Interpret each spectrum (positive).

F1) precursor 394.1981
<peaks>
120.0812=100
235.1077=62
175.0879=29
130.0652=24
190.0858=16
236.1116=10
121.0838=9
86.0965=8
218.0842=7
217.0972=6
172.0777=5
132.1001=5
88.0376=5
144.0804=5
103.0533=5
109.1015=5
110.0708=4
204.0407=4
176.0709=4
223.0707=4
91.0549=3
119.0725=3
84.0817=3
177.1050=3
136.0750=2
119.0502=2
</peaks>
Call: Ion C19H28N3O6+, likely [M+H]+ of C19H27N3O6; structure open. Class: Polypeptides. Confidence 0.96. RT = 3.3 min.
Ranked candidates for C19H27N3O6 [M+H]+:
  Asp-Phe-Leu, CC(C)CC(NC(=O)C(Cc1ccccc1)NC(=O)C(N)CC(=O)O)C(=O)O: 0.30
  Asp-Phe-Ile, CCC(C)C(NC(=O)C(Cc1ccccc1)NC(=O)C(N)CC(=O)O)C(=O)O: 0.18
  not listed: 0.52
Peak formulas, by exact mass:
  m/z 86.0965 C5H12N+
  m/z 109.1015 C8H13+
  m/z 110.0708 C5H8N3+
  m/z 120.0812 C8H10N+
  m/z 130.0652 C9H8N+
  m/z 144.0804 C10H10N+
  m/z 176.0709 C10H10NO2+
  m/z 190.0858 C11H12NO2+
  m/z 204.0407 C9H6N3O3+
  m/z 217.0972 C12H13N2O2+
  m/z 235.1077 C12H15N2O3+

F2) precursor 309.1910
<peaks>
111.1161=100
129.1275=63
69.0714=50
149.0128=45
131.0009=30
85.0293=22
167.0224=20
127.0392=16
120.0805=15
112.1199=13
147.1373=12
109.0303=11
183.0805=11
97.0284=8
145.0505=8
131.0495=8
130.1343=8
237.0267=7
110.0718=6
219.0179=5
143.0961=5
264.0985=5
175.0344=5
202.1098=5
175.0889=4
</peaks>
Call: Neutral losses: C6H10O5 to 147.1373, C6H12O6 to 129.1275. Low-mass fragments fit 130.1343 C6H16N3+, 129.1275 C8H17O+, 120.0805 C8H10N+, 97.0284 C5H5O2+. RT = 3.2 min

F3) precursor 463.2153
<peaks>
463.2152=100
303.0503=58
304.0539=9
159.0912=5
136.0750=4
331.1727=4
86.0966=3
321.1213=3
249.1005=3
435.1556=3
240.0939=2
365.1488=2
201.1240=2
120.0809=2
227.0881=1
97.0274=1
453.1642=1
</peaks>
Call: Ion formula C19H36NaO11+; adduct and structure open. This scan alone may not settle the call. RT = 3.3 min

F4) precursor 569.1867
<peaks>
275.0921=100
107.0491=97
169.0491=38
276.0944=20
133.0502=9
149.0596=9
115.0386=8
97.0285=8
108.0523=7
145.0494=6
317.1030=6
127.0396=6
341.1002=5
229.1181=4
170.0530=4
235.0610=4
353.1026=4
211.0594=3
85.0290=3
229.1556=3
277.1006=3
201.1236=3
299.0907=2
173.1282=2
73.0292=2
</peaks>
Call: Ion C26H33O14+, likely [M+H]+ of C26H32O14; structure open. Class: Flavonoids. Confidence 1.00. RT = 3.5 min.
Ranked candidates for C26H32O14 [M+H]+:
  O=C(CCc1ccc(O)cc1)c1c(O)cc(O)cc1OC1OC(COC2OCC(O)C(O)C2O)C(O)C(O)C1O: 0.30
  Phloretin xylosyl-galactoside, O=C(CCc1ccc(O)cc1)c1c(O)cc(O)cc1OC1OC(CO)C(O)C(O)C1OC1OC(CO)C(O)C1O: 0.04
  not listed: 0.66
Peak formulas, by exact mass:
  m/z 97.0285 C5H5O2+
  m/z 107.0491 C7H7O+
  m/z 115.0386 C5H7O3+
  m/z 127.0396 C6H7O3+
  m/z 133.0502 C5H9O4+
  m/z 145.0494 C6H9O4+
  m/z 149.0596 C9H9O2+
  m/z 169.0491 C8H9O4+
  m/z 275.0921 C15H15O5+
  m/z 317.1030 C17H17O6+

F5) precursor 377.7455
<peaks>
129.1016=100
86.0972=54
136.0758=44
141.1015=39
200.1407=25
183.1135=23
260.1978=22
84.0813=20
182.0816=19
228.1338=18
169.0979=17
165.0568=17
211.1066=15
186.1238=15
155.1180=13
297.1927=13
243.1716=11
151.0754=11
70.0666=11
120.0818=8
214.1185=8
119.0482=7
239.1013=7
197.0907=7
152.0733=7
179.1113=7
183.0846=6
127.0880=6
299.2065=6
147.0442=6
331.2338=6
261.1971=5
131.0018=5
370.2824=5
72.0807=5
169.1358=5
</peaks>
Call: Low-mass fragments fit 155.1180 C8H15N2O+, 136.0758 C8H10NO+, 86.0972 C5H12N+, 84.0813 C5H10N+. RT = 3.2 min

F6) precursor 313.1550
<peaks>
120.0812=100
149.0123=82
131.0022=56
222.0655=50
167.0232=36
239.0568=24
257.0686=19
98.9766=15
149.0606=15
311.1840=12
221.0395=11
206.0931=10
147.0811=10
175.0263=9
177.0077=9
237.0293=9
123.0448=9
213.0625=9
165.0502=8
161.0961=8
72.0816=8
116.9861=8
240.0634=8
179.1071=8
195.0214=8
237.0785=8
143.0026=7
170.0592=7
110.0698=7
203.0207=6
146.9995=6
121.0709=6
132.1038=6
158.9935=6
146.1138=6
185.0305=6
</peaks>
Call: Ion C18H21N2O3+, likely [M+H]+ of C18H20N2O3; structure open. RT = 3.2 min

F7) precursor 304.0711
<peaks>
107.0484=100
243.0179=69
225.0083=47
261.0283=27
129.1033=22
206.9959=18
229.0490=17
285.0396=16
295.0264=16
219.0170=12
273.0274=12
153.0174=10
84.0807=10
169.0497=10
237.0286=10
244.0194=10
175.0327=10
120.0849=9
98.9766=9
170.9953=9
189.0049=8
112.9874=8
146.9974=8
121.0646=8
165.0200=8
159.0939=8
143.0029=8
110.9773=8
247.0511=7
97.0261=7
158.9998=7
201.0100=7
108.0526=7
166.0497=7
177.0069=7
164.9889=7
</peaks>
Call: Likely calcium adduct ion: CaC10H18NO7+. Confidence 0.62. RT = 3.5 min

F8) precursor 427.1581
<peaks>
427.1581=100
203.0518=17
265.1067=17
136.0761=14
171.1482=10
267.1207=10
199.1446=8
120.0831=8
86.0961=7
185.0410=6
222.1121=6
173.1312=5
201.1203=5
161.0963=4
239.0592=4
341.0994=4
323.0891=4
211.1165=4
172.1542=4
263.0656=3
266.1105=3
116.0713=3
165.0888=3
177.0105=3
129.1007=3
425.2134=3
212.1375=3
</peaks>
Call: Low-mass fragments fit 136.0761 C8H10NO+, 116.0713 C5H10NO2+, 86.0961 C5H12N+. RT = 3.2 min

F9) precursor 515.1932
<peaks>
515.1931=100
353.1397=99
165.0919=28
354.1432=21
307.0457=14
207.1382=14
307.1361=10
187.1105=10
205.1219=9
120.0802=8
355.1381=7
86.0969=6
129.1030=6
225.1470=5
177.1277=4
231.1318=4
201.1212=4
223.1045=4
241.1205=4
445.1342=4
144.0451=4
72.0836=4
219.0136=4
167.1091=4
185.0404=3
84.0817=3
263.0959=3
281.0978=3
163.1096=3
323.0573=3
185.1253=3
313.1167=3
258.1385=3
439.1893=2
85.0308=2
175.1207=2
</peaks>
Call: Best ion formula, uncertain: C22H36NaO10S+. Confidence 0.64. RT = 3.3 min.
Peak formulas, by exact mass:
  m/z 165.0919 C10H13O2+
  m/z 177.1277 C12H17O+
  m/z 187.1105 C11H16NaO+
  m/z 205.1219 C13H17O2+
  m/z 207.1382 C13H19O2+
  m/z 225.1470 C11H22NaO3+
  m/z 241.1205 C14H18NaO2+
  m/z 307.0457 C9H16NaO8S+
  m/z 353.1397 C16H26NaO5S+
  m/z 515.1931 precursor

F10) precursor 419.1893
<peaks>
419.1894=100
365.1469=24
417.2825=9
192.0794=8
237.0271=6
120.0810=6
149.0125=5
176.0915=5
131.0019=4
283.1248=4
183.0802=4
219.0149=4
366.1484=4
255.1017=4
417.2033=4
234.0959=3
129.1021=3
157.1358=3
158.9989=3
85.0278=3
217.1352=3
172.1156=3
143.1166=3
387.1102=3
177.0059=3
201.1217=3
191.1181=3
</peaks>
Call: Low-mass fragments fit 120.0810 C8H10N+, 85.0278 C4H5O2+. RT = 3.3 min

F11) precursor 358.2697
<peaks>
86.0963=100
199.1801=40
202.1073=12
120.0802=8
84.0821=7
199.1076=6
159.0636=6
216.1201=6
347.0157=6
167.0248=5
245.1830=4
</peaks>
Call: Ion C18H36N3O4+, likely [M+H]+ of C18H35N3O4; structure open. Confidence 0.94. RT = 3.5 min.
Ranked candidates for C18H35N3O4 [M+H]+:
  Leu-leu-leu, CC(C)CC(N)C(=O)NC(CC(C)C)C(=O)NC(CC(C)C)C(=O)O: 0.15
  Ile-Ile-Ile, CCC(C)C(N)C(=O)NC(C(=O)NC(C(=O)O)C(C)CC)C(C)CC: 0.04
  not listed: 0.81
Peak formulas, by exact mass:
  m/z 86.0963 C5H12N+
  m/z 120.0802 C8H10N+
  m/z 199.1076 C9H15N2O3+
  m/z 199.1801 C11H23N2O+
  m/z 202.1073 C9H16NO4+

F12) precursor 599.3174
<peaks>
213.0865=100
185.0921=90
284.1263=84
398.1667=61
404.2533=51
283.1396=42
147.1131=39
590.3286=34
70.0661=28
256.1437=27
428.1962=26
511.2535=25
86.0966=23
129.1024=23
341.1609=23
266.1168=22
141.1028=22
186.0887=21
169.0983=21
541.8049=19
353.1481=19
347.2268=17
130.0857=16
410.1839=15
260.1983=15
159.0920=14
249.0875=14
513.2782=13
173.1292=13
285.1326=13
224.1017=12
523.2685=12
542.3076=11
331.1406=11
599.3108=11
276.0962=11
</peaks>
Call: Low-mass fragments fit 159.0920 C10H11N2+, 147.1131 C6H15N2O2+, 141.1028 C7H13N2O+, 129.1024 C6H13N2O+, 86.0966 C5H12N+. RT = 3.6 min

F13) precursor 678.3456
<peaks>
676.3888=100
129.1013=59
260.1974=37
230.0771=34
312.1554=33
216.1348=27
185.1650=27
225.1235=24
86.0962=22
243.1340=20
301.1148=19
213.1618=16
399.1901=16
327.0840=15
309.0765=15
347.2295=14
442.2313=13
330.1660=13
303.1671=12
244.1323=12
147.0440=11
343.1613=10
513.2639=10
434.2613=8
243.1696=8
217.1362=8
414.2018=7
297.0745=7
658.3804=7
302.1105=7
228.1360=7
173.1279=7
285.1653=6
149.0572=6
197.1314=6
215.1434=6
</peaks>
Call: Ion C31H48N7O10+, likely [M+H]+ of C31H47N7O10; structure open. Class: Carboxylic acids and derivatives. This scan alone may not settle the call. Confidence 0.86. RT = 3.2 min.
Peak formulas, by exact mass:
  m/z 86.0962 C5H12N+
  m/z 147.0440 C9H7O2+
  m/z 173.1279 C8H17N2O2+
  m/z 185.1650 C10H21N2O+
  m/z 215.1434 C15H19O+
  m/z 216.1348 C9H18N3O3+
  m/z 225.1235 C11H17N2O3+
  m/z 230.0771 C8H12N3O5+
  m/z 243.1340 C11H19N2O4+
  m/z 244.1323 C13H16N4O+•
  m/z 260.1974 C12H26N3O3+
  m/z 301.1148 C11H17N4O6+
  m/z 302.1105 C10H16N5O6+
  m/z 303.1671 C12H23N4O5+
  m/z 312.1554 C14H22N3O5+
  m/z 330.1660 C14H24N3O6+
  m/z 347.2295 C15H31N4O5+
  m/z 414.2018 C22H28N3O5+

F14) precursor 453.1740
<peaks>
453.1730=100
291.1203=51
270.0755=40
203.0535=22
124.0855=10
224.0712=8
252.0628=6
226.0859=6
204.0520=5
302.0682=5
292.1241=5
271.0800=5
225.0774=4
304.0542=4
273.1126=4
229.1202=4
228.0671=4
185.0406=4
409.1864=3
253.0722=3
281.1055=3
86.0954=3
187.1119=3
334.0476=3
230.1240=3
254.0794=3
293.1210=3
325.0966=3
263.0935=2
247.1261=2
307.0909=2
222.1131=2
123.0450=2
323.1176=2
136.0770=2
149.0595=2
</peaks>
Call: Ion C20H30NaO10+, likely [M+Na]+ of C20H30O10; structure open. This scan alone may not settle the call. Confidence 0.92. RT = 3.6 min.
Peak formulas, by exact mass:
  m/z 123.0450 C7H7O2+
  m/z 149.0595 C9H9O2+
  m/z 187.1119 C13H15O+
  m/z 203.0535 C6H12NaO6+
  m/z 229.1202 C13H18NaO2+
  m/z 252.0628 C12H12O6+•
  m/z 291.1203 C14H20NaO5+
  m/z 293.1210 C10H22NaO8+
  m/z 453.1730 precursor

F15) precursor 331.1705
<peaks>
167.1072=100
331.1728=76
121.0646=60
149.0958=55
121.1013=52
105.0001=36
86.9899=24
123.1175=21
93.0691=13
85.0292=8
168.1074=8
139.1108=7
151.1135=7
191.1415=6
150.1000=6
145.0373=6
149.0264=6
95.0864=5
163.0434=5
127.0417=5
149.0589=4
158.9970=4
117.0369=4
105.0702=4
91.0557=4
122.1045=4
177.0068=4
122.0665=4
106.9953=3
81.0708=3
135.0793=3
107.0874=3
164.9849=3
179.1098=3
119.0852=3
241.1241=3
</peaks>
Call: Low-mass fragments fit 167.1072 C10H15O2+, 123.1175 C9H15+, 121.1013 C9H13+. RT = 3.3 min

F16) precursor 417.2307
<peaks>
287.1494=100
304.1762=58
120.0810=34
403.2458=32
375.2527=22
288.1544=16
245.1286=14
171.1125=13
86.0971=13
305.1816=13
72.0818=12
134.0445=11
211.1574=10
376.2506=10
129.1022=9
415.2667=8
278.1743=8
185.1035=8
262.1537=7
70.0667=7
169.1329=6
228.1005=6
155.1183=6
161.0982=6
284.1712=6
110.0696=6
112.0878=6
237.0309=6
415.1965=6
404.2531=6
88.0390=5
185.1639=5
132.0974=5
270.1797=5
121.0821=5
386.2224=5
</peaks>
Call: Low-mass fragments fit 155.1183 C8H15N2O+, 129.1022 C6H13N2O+, 120.0810 C8H10N+, 88.0390 C3H6NO2+, 86.0971 C5H12N+. RT = 3.2 min

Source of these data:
Organism or sample type: Malus domestica
Acquired on: maXis
Study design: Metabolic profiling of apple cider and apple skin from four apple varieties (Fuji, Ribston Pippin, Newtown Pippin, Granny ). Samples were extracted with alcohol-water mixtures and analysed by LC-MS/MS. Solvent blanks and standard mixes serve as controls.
Run details: material: apple cider; strain: Ribston Pippin
Keywords: apple cider
